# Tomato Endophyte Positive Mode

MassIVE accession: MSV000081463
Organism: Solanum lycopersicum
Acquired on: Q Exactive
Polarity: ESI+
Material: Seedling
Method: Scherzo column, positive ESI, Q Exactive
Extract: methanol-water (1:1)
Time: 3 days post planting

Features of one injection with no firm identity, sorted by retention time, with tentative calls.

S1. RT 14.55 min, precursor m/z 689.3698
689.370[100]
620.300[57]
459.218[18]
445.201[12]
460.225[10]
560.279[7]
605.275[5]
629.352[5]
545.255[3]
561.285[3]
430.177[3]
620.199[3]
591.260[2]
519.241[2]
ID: Ion formula probably C42H49N4O5+. (p = 0.50).
Assigned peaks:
  430.177: C25H24N3O4+
  545.255: C34H33N4O3+
  560.279: C37H38NO4+
  605.275: C36H37N4O5+
  620.300: C37H40N4O5+•
  689.370: C42H49N4O5+ precursor

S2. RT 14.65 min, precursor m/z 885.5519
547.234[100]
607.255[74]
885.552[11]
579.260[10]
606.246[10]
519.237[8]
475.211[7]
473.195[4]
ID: [M+H]+ of C55H72N4O6; a weak lead is Pheophytin-b, C=Cc1c(C)c2cc3nc(c4c5[nH]c(cc6nc(cc1[nH]2)C(C=O)=C6CC)c(C)c5C(=O)C4C(=O)OC)C(CCC(=O)OCC=C(C)CCCC(C)CCCC(C)CCCC(C)C)C3C or something close to it. (p = 0.65).
Assigned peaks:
  547.234: C33H31N4O4+
  579.260: C34H35N4O5+
  607.255: C35H35N4O6+
  885.552: C55H73N4O6+ precursor
Ranked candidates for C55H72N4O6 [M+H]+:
  0.65 Pheophytin-b, C=Cc1c(C)c2cc3nc(c4c5[nH]c(cc6nc(cc1[nH]2)C(C=O)=C6CC)c(C)c5C(=O)C4C(=O)OC)C(CCC(=O)OCC=C(C)CCCC(C)CCCC(C)CCCC(C)C)C3C
  0.35 other

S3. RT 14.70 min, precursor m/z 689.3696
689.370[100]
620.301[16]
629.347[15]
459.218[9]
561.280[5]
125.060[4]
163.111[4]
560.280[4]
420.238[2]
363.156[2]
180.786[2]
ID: Neutral losses: C2H4O2 to 629.347. Small ions: 163.111 C11H15O+, 125.060 C7H9O2+.

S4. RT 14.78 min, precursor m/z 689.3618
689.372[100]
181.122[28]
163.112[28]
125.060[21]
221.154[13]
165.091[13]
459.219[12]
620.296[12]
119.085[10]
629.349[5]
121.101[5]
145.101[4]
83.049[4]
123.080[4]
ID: Small ions: 163.112 C11H15O+, 145.101 C11H13+, 125.060 C7H9O2+, 123.080 C8H11O+, 121.101 C9H13+, 119.085 C9H11+, 83.049 C5H7O+.

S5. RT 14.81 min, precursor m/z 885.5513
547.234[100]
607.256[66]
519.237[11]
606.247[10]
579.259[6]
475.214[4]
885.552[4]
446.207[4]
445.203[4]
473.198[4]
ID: [M+H]+ of C55H72N4O6; a weak lead is Pheophytin-b, C=Cc1c(C)c2cc3nc(c4c5[nH]c(cc6nc(cc1[nH]2)C(C=O)=C6CC)c(C)c5C(=O)C4C(=O)OC)C(CCC(=O)OCC=C(C)CCCC(C)CCCC(C)CCCC(C)C)C3C or something close to it. Likely class: Tetrapyrroles and derivatives. (p = 0.65).
Assigned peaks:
  475.214: C30H27N4O2+
  519.237: C32H31N4O3+
  547.234: C33H31N4O4+
  579.259: C34H35N4O5+
  607.256: C35H35N4O6+
  885.552: C55H73N4O6+ precursor
Ranked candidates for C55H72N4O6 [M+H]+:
  0.65 Pheophytin-b, C=Cc1c(C)c2cc3nc(c4c5[nH]c(cc6nc(cc1[nH]2)C(C=O)=C6CC)c(C)c5C(=O)C4C(=O)OC)C(CCC(=O)OCC=C(C)CCCC(C)CCCC(C)CCCC(C)C)C3C
  0.35 other

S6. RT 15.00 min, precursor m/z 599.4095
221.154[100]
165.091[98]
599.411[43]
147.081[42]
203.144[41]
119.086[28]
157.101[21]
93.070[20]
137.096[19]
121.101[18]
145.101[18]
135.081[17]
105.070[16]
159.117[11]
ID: Ion formula probably C40H55O4+. (p = 0.81).
Assigned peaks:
  93.070: C7H9+
  105.070: C8H9+
  119.086: C9H11+
  121.101: C9H13+
  135.081: C9H11O+
  137.096: C9H13O+
  145.101: C11H13+
  147.081: C10H11O+
  157.101: C12H13+
  159.117: C12H15+
  165.091: C10H13O2+
  203.144: C14H19O+
  221.154: C14H21O2+
  599.411: C40H55O4+ precursor

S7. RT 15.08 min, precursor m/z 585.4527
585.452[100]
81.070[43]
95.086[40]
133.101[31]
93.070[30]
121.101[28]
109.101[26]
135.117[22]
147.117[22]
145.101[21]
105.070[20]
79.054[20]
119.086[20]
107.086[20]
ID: Ion formula probably C37H61O5+.
Assigned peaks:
  79.054: C6H7+
  81.070: C6H9+
  93.070: C7H9+
  95.086: C7H11+
  105.070: C8H9+
  107.086: C8H11+
  109.101: C8H13+
  119.086: C9H11+
  121.101: C9H13+
  133.101: C10H13+
  135.117: C10H15+
  145.101: C11H13+
  147.117: C11H15+
  585.452: C37H61O5+ precursor

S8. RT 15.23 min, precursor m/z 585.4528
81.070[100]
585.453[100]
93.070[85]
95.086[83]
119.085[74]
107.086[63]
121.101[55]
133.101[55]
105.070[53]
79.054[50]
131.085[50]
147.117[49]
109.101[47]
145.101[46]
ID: Ion formula probably C37H61O5+.
Assigned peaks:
  79.054: C6H7+
  81.070: C6H9+
  93.070: C7H9+
  95.086: C7H11+
  105.070: C8H9+
  107.086: C8H11+
  109.101: C8H13+
  119.085: C9H11+
  121.101: C9H13+
  131.085: C10H11+
  133.101: C10H13+
  145.101: C11H13+
  147.117: C11H15+
  585.453: C37H61O5+ precursor

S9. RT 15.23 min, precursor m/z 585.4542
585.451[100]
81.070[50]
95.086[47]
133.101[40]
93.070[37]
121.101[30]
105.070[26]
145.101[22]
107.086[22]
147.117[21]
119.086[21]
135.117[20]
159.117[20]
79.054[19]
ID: Ion formula probably C37H61O5+.
Assigned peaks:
  79.054: C6H7+
  81.070: C6H9+
  93.070: C7H9+
  95.086: C7H11+
  105.070: C8H9+
  107.086: C8H11+
  119.086: C9H11+
  121.101: C9H13+
  133.101: C10H13+
  135.117: C10H15+
  145.101: C11H13+
  147.117: C11H15+
  159.117: C12H15+
  585.451: C37H61O5+ precursor

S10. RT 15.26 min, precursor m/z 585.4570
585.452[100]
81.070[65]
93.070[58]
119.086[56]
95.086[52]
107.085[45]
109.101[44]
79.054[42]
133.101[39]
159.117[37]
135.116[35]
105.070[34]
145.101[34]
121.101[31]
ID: Small ions: 159.117 C12H15+, 145.101 C11H13+, 135.116 C10H15+, 133.101 C10H13+, 121.101 C9H13+, 119.086 C9H11+, 109.101 C8H13+, 107.085 C8H11+, 105.070 C8H9+, 95.086 C7H11+, 93.070 C7H9+, 81.070 C6H9+, 79.054 C6H7+.

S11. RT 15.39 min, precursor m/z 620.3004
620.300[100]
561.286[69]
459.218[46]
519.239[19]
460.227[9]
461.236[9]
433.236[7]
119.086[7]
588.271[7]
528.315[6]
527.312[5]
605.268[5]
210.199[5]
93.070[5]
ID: Small ions: 119.086 C9H11+, 93.070 C7H9+.

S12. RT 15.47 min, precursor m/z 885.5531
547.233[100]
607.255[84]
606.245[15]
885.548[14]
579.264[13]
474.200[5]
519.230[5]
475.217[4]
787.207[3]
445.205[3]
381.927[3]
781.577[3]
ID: [M+H]+ of C55H72N4O6; a weak lead is Pheophytin-b, C=Cc1c(C)c2cc3nc(c4c5[nH]c(cc6nc(cc1[nH]2)C(C=O)=C6CC)c(C)c5C(=O)C4C(=O)OC)C(CCC(=O)OCC=C(C)CCCC(C)CCCC(C)CCCC(C)C)C3C or something close to it. Likely class: Tetrapyrroles and derivatives. (p = 0.65).
Assigned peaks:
  547.233: C33H31N4O4+
  607.255: C35H35N4O6+
  885.548: C55H73N4O6+ precursor
Ranked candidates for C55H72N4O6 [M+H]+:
  0.65 Pheophytin-b, C=Cc1c(C)c2cc3nc(c4c5[nH]c(cc6nc(cc1[nH]2)C(C=O)=C6CC)c(C)c5C(=O)C4C(=O)OC)C(CCC(=O)OCC=C(C)CCCC(C)CCCC(C)CCCC(C)C)C3C
  0.35 other

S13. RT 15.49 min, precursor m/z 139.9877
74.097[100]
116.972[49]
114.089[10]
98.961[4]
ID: Likely inorganic or metal-containing ion. A better scan would help confirm this. (p = 0.78)

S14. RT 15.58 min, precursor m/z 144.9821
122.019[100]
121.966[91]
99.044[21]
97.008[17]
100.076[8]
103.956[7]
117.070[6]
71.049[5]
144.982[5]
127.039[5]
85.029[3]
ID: Likely inorganic or metal-containing ion. A better scan would help confirm this. (p = 0.78)

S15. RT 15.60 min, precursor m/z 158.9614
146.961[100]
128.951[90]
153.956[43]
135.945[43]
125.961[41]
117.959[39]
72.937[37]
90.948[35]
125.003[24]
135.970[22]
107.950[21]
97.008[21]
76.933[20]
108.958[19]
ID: Likely inorganic or metal-containing ion. (p = 0.80)

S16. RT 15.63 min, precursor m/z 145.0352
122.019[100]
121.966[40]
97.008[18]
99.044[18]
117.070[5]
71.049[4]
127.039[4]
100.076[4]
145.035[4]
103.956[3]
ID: Small ions: 99.044 C5H7O2+.

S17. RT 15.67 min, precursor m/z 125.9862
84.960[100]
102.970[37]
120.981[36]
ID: Reads as calcium adduct ion (CaC3H4NO2+). (p = 0.65)

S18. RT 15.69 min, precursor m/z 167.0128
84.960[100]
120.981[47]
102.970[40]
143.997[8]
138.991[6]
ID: Likely inorganic or metal-containing ion. (p = 0.80)

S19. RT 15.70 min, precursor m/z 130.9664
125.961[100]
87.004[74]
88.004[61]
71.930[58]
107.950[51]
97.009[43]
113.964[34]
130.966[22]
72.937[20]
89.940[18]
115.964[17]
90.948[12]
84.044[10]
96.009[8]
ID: Reads as iron adduct ion (FeC2H5NO2+). (p = 0.97)

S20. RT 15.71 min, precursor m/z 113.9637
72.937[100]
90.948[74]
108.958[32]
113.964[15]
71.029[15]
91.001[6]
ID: Reads as iron adduct ion (FeC2H4NO+). (p = 0.97)

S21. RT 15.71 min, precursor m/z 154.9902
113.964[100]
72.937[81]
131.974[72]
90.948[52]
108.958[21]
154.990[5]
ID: Likely inorganic or metal-containing ion. (p = 0.80)

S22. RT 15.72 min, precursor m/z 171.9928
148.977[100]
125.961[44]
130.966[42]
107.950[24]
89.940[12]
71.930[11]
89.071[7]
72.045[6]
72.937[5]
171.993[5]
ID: Reads as iron adduct ion (FeC4H8N2O2+). (p = 0.90)

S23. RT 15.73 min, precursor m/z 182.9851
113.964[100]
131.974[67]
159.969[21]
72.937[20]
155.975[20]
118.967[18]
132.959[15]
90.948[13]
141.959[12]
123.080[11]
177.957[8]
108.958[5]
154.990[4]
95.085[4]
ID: Likely inorganic or metal-containing ion. (p = 0.80)

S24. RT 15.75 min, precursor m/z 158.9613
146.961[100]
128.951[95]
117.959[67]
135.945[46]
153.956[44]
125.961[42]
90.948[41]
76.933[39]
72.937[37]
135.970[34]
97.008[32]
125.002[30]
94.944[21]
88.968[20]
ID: Likely inorganic or metal-containing ion. (p = 0.80)

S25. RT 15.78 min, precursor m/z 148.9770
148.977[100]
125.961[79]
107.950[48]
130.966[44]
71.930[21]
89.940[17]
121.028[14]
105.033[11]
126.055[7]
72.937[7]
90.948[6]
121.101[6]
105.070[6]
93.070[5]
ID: Reads as iron adduct ion (FeC2H7NO3+). (p = 0.97)

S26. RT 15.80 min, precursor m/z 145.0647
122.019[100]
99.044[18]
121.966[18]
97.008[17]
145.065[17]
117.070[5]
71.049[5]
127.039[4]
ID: Ion formula C10H9O+; adduct and structure open. A better scan would help confirm this. Much of the strong signal is not assigned to this ion.

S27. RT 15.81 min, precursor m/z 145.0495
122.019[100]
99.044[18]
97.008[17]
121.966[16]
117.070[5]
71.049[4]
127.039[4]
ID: Ion formula C6H9O4+; adduct and structure open. Much of the strong signal is not assigned to this ion.

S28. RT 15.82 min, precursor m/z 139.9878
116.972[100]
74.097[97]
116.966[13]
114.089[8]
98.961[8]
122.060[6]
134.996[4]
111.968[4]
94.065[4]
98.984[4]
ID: Likely inorganic or metal-containing ion. A better scan would help confirm this. (p = 0.78)

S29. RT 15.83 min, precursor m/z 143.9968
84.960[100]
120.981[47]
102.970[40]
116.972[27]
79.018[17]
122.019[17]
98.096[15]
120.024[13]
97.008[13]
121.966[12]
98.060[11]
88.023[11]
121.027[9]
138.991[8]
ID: Likely inorganic or metal-containing ion. A better scan would help confirm this. (p = 0.78)
